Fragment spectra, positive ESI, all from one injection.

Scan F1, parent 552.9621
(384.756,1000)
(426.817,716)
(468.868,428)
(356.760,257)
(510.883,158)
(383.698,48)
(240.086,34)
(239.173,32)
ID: Reads as inorganic or metal-containing ion. RT = 46.0 min

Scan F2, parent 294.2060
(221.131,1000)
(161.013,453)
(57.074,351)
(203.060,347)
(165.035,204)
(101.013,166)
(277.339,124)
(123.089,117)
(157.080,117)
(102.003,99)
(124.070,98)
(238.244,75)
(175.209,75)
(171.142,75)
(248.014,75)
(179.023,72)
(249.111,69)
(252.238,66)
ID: Ion formula C17H28NO3+; adduct and structure open. A better scan would help confirm this. Some main peaks are unassigned, so the spectrum may be mixed. RT = 46.0 min

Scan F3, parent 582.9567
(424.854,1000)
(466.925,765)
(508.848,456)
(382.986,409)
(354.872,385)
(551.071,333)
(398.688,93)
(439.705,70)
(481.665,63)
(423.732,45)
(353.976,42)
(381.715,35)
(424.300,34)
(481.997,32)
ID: Reads as inorganic or metal-containing ion. RT = 46.0 min

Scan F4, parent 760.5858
(184.110,1000) = C6H19NO3P+
(185.055,244)
(186.130,102)
(86.122,43)
ID: Tentative composition C42H83NO8P+. RT = 46.0 min

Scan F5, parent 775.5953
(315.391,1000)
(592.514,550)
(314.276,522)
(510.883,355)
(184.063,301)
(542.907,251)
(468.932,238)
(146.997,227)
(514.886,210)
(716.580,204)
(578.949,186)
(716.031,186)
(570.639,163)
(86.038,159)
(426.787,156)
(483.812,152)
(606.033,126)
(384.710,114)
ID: Tentative composition C42H84N2O8P+. Some main peaks are unassigned, so the spectrum may be mixed. RT = 46.1 min

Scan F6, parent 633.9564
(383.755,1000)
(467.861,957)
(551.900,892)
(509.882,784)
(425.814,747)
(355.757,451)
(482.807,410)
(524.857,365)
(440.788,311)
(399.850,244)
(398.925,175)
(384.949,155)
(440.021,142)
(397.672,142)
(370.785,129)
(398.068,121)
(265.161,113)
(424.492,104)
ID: Reads as inorganic or metal-containing ion. RT = 46.0 min

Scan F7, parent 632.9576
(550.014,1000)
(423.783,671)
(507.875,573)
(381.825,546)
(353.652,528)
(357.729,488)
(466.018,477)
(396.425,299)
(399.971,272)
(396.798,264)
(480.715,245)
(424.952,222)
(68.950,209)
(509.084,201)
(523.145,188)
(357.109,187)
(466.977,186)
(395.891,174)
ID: Reads as inorganic or metal-containing ion. RT = 46.1 min

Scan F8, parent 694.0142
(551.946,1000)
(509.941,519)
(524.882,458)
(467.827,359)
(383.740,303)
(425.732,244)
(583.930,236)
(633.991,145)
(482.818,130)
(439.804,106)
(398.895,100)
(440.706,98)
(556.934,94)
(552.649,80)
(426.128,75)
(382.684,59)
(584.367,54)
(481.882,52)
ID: Reads as inorganic or metal-containing ion. RT = 46.0 min

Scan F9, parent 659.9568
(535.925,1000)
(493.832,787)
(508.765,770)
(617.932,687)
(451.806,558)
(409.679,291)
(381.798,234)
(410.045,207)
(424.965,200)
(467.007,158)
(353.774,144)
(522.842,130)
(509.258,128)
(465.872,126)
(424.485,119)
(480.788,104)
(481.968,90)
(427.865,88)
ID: Reads as inorganic or metal-containing ion. RT = 46.0 min

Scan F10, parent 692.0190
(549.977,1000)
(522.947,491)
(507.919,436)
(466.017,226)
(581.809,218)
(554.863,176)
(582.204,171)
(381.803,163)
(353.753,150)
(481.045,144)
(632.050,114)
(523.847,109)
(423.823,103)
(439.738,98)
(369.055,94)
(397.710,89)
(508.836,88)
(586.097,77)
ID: Reads as inorganic or metal-containing ion. RT = 46.1 min

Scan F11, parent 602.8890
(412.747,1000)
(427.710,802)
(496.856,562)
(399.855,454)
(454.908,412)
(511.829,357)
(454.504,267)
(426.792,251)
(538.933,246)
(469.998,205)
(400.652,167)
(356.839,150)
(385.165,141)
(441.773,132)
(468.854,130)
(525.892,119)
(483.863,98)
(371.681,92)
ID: Reads as inorganic or metal-containing ion. RT = 46.0 min

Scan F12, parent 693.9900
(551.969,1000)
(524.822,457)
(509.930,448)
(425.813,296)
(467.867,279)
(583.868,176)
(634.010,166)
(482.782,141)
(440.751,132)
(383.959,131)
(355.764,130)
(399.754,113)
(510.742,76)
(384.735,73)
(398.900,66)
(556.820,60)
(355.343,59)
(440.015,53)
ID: Reads as inorganic or metal-containing ion. RT = 46.1 min

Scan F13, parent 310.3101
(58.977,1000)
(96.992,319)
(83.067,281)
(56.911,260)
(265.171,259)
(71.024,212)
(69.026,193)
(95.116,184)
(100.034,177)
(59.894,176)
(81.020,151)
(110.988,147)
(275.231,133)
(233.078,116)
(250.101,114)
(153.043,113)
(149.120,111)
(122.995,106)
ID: No annotation. RT = 46.0 min

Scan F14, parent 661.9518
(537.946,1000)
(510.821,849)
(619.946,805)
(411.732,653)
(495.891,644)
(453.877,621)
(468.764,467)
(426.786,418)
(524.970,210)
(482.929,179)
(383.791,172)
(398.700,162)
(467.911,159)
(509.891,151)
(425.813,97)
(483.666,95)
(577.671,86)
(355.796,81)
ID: Reads as inorganic or metal-containing ion. RT = 46.0 min

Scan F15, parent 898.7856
(601.574,1000) = C37H77O5+
(599.574,790) = C41H75O2+
(577.553,218) = C38H73O3+
(603.379,158)
(109.102,151)
(95.021,144)
(625.668,139)
(313.244,119)
(575.642,110)
(244.963,99)
(602.062,95)
(122.999,92)
(81.080,92)
(265.188,90)
(107.103,86)
(600.511,86)
(79.004,79)
(97.093,62)
ID: Tentative composition C57H104NO6+. RT = 46.0 min

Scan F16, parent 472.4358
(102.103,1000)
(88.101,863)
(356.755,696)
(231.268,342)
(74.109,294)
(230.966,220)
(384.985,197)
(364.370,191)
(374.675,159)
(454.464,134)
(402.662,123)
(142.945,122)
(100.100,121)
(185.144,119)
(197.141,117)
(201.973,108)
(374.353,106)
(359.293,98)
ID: Tentative composition C28H58NO4+. Some main peaks are unassigned, so the spectrum may be mixed. RT = 46.0 min

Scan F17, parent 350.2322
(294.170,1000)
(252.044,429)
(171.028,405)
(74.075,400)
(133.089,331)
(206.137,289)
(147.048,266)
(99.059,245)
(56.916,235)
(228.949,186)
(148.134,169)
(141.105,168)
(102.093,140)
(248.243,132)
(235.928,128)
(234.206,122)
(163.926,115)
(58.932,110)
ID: Tentative composition C20H32NO4+. RT = 46.0 min

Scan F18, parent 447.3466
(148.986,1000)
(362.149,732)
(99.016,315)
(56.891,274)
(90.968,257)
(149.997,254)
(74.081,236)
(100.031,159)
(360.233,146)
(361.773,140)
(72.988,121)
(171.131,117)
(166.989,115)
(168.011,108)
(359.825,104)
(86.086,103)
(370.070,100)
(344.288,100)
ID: Tentative composition C28H47O4+. Some main peaks are unassigned, so the spectrum may be mixed. RT = 46.1 min

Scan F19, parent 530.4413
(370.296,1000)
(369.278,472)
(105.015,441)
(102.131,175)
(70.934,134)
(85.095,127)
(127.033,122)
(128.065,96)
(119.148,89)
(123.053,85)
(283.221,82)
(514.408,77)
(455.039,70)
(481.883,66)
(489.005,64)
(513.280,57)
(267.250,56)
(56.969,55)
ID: Tentative composition C30H60NO6+. Some main peaks are unassigned, so the spectrum may be mixed. RT = 46.1 min

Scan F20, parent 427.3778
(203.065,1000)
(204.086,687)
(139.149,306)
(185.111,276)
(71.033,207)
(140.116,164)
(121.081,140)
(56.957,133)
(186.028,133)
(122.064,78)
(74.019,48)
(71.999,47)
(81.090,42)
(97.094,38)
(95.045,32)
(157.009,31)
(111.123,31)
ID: Ion formula C26H51O4+; adduct and structure open. A better scan would help confirm this. Some main peaks are unassigned, so the spectrum may be mixed. RT = 46.0 min

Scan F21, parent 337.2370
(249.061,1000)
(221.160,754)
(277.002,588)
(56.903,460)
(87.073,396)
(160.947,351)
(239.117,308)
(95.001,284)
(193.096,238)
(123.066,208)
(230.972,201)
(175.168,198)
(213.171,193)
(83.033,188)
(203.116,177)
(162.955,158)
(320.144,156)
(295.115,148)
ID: Tentative composition C20H33O4+. A better scan would help confirm this. Some main peaks are unassigned, so the spectrum may be mixed. RT = 46.1 min

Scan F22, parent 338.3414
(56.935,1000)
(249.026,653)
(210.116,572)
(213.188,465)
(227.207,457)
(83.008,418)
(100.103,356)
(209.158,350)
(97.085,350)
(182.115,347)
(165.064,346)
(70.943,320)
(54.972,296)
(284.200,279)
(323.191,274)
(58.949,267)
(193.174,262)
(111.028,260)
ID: Unassigned. RT = 46.1 min

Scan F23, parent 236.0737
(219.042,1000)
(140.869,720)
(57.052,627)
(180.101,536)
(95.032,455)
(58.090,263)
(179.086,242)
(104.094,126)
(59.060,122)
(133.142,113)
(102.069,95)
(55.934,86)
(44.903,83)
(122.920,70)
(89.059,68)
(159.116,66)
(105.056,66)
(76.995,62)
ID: Unassigned. RT = 46.0 min

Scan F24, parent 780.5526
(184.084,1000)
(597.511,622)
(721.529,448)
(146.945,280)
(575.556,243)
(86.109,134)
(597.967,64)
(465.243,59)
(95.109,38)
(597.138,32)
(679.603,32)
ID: Tentative composition C44H79NO8P+. Some main peaks are unassigned, so the spectrum may be mixed. RT = 46.0 min

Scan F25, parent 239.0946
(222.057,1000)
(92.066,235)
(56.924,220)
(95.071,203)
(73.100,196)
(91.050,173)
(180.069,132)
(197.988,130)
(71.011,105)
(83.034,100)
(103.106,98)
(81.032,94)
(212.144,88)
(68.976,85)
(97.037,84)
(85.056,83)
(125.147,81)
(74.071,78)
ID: Unknown. RT = 46.0 min

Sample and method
Organism or sample type: Homo sapiens
MS platform: Orbitrap Eclipse
Material: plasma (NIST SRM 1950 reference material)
Method: MS/MS in quadrupole linear ion trap
Data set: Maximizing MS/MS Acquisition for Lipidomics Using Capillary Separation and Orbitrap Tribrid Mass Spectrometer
